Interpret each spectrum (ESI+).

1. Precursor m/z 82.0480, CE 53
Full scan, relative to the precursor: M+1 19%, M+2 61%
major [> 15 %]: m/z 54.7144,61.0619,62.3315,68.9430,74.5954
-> Composition C4H5N2+; not identified further. What was isolated is the M+1 isotope of that ion. RT = 156 s

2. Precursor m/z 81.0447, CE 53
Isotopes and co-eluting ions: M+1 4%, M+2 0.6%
major [> 15 %]: m/z 53.9978,54.0343 [C3H4N+ loss of HCN],81.0449 [C4H5N2+ precursor]
minor [≤ 15 %]: m/z 70.3705,78.1898,79.5274
-> Likely formula C4H4N2 ([M+H]+, ion C4H5N2+). RT = 159 s.
Chance of each structure for C4H4N2 [M+H]+: Pyrimidine, c1cncnc1: 0.29; Pyridazine, c1ccnnc1: 0.07; Pyrazine, c1cnccn1: 0.07; other: 0.57

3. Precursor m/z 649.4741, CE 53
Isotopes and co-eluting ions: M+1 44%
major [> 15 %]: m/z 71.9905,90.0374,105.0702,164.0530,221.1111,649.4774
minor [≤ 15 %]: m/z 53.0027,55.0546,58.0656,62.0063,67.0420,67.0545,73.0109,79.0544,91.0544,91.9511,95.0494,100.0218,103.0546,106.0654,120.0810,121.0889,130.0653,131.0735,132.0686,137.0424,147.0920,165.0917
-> Formula: undetermined. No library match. RT = 159 s

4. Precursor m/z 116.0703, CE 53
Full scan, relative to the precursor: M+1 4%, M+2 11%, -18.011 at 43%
major [> 15 %]: m/z 70.0654 [C4H8N+ loss of CH2O2],71.0130 [C3H3O2+ loss of C2H7N],88.0396 [C3H6NO2+ loss of C2H4]
minor [≤ 15 %]: m/z 91.9527,116.0708 [C5H10NO2+ precursor]
-> Likely formula C5H9NO2 ([M+H]+, ion C5H10NO2+). Class: Carboxylic acids and derivatives. RT = 159 s.
Chance of each structure for C5H9NO2 [M+H]+: Proline, O=C(O)C1CCCN1: 0.41; other: 0.59

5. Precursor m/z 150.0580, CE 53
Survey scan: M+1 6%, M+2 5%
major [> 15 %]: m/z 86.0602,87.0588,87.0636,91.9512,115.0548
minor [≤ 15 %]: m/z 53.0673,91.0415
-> Likely formula C5H11NO2S ([M+H]+, ion C5H12NO2S+). Much of the strong signal is not assigned to this ion. RT = 159 s

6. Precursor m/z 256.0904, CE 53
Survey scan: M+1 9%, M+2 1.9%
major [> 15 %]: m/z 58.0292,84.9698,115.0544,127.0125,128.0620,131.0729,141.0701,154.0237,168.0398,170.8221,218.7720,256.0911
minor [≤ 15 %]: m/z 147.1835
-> Best ion formula, uncertain: C13H17ClNO2+. What was isolated is the M+2 isotope of that ion. RT = 159 s

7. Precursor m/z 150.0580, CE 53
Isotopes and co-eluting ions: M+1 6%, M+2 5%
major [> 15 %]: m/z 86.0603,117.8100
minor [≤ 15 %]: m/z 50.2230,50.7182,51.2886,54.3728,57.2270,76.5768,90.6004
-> Composition C5H12NO2S+; not identified further. A better scan would help confirm this. Much of the strong signal is not assigned to this ion. RT = 159 s

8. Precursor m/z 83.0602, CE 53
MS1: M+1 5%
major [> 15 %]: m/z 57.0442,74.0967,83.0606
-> Composition C4H7N2+; not identified further. A better scan would help confirm this. RT = 162 s

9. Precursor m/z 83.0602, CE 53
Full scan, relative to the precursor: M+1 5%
major [> 15 %]: m/z 50.1053,51.1208,56.0499 [C3H6N+ loss of HCN]
-> Likely formula C4H6N2 ([M+H]+, ion C4H7N2+). A better scan would help confirm this. RT = 162 s.
Chance of each structure for C4H6N2 [M+H]+: Fomepizole, Cc1cn[nH]c1: 0.34; 4-methylimidazole, Cc1cnc[nH]1: 0.06; other: 0.60

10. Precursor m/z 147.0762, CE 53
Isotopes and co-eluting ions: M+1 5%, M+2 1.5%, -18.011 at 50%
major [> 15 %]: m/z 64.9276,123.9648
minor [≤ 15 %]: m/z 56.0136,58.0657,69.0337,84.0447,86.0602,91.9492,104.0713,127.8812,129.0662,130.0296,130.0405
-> Composition C5H11N2O3+; not identified further. Much of the strong signal is not assigned to this ion. RT = 162 s

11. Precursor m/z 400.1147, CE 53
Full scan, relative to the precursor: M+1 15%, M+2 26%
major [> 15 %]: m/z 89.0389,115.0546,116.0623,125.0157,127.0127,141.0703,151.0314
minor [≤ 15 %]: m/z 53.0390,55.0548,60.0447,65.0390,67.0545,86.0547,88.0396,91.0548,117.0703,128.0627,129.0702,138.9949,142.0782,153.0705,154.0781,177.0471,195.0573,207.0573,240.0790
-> Formula: undetermined. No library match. RT = 163 s

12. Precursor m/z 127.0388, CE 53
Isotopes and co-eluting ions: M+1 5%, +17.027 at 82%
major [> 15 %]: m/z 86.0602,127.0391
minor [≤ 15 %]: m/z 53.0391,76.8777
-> Best ion formula, uncertain: C6H7O3+. RT = 163 s

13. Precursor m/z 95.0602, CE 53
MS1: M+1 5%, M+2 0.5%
major [> 15 %]: m/z 54.0343 [C3H4N+ loss of C2H3N]
minor [≤ 15 %]: m/z 51.2079,55.0420,68.2568,81.4841,83.6628
-> Composition C5H7N2+; not identified further. RT = 165 s

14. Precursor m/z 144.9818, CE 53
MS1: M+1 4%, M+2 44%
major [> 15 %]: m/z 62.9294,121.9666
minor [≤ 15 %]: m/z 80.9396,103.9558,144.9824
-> Reads as inorganic or metal-containing ion. RT = 166 s

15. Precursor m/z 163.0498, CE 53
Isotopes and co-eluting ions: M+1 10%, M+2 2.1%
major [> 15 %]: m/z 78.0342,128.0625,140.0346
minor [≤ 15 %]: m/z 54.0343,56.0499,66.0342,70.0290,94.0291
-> Best ion formula, uncertain: C8H7N2O2+. Much of the strong signal is not assigned to this ion. RT = 166 s

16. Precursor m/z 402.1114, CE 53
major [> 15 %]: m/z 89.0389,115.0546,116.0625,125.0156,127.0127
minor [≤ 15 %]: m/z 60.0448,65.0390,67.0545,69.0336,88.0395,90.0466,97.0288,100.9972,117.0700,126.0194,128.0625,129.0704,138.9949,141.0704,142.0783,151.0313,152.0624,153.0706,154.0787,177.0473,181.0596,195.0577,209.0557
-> Formula: undetermined. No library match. The spectrum may be mixed. RT = 166 s

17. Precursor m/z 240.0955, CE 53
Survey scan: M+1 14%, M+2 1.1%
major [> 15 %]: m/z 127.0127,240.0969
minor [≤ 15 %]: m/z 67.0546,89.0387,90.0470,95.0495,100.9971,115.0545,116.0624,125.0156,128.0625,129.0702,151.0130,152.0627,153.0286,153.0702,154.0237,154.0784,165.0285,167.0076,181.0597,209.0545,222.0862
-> Composition C13H17ClNO+; not identified further. What was isolated is the M+2 isotope of that ion. RT = 169 s

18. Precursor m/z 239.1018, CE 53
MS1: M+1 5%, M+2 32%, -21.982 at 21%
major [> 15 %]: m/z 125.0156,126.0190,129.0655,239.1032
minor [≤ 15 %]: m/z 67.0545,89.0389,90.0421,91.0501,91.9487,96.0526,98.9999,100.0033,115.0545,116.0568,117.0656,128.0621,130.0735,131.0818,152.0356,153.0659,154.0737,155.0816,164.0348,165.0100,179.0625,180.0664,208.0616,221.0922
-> Composition C13H17ClNO+; not identified further. What was isolated is the M+1 isotope of that ion. RT = 169 s

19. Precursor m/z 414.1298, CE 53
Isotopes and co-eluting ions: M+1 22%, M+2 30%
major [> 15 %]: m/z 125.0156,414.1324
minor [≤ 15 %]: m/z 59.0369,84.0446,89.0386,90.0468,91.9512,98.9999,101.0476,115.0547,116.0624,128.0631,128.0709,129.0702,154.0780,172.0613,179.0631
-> Ranked ion formulas (unconfirmed): C18H25NO8P+, score 0.60; C19H25ClNO7+, score 0.17. Assuming C18H25NO8P+: peaks explained: 129.0702 C10H9+, 115.0547 C9H7+, 89.0386 C7H5+. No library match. RT = 169 s

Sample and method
Organism or sample type: Rattus norvegicus
MS platform: Thermo Q Exactive Orbitrap
Preparation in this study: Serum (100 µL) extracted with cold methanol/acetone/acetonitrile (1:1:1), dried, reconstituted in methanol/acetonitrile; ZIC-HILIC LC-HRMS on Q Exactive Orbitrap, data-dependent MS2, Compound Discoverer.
Sample metadata: health: control (group housed); treatment: fluoxetine; dose: 15 mg/kg/day; material: serum; time: 3 weeks treatment
Data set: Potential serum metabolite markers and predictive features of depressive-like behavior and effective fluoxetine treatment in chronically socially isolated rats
